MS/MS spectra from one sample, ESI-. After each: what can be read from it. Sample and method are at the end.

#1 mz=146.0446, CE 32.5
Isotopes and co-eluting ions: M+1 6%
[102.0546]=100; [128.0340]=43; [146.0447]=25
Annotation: Precursor loses H2O to 128.0340, CO2 to 102.0546. Retention time: 14 s.

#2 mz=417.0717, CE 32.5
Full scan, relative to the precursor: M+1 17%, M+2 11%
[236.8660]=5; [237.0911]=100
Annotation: Candidate ion formulas, none certain: C14H17N4O9S- 0.48. Retention time: 21 s.

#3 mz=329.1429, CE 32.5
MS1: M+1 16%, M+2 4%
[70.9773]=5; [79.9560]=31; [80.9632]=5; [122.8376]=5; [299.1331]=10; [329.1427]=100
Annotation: Best ion formula, uncertain: C16H25O5S-. Retention time: 32 s.

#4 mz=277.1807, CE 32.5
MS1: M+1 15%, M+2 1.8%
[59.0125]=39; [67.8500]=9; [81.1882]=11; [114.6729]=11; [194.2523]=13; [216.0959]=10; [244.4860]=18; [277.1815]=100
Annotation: Best ion formula, uncertain: C17H25O3-. A better scan would help confirm this. Retention time: 60 s.

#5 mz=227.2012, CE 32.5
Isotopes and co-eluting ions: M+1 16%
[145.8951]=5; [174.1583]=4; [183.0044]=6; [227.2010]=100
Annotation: Best ion formula, uncertain: C14H27O2-. Retention time: 92 s.

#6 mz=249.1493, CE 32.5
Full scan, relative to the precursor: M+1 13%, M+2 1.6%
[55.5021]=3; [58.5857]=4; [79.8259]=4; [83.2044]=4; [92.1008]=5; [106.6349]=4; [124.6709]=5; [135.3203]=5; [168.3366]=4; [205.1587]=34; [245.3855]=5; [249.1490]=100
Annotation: Composition C15H21O3-; not identified further. Retention time: 95 s.

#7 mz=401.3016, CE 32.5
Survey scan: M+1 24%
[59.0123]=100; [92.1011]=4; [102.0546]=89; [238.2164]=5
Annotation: Best ion formula, uncertain: C21H41N2O5-. Much of the strong signal is not assigned to this ion. Retention time: 102 s.

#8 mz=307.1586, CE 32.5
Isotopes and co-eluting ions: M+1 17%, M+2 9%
[199.1695]=100 C12H23O2-; [307.1594]=20 C14H27O5S- (precursor)
Annotation: Ion C14H27O5S-, likely [M-H]- of C14H28O5S; structure open. (p = 0.81). Retention time: 108 s.
Possible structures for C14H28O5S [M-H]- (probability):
2-dodecanoyloxyethanesulfonic acid, CCCCCCCCCCCC(=O)OCCS(=O)(=O)O: 14%
none of these: 86%

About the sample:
Organism: Homo sapiens
Instrument: Thermo Q Exactive Orbitrap
Method: lipidomics, negative mode
Extract: MeOH:MeCN:H2O (5:3:2)
Material: cultured CD34+-derived reticulocytes
Dataset: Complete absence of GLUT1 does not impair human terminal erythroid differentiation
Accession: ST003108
